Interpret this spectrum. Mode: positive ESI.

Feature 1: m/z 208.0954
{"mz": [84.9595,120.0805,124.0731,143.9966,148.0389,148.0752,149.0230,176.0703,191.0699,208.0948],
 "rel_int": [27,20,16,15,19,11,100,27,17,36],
 "ion": ["","C8H10N+","","","C8H6NO2+","C9H10NO+","C8H5O3+","C10H10NO2+","C11H11O3+","precursor"]}
Tentative composition C11H14NO3+. A better scan would help confirm this. Estimated probability 0.63. Retention time: 113 s.

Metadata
MS platform: Q Exactive
Method: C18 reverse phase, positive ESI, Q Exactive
Run type: pooled QC
Title: Chemical and Genetic Fungal Diversity
Keywords: LCMS, ALTERNARIA
Repository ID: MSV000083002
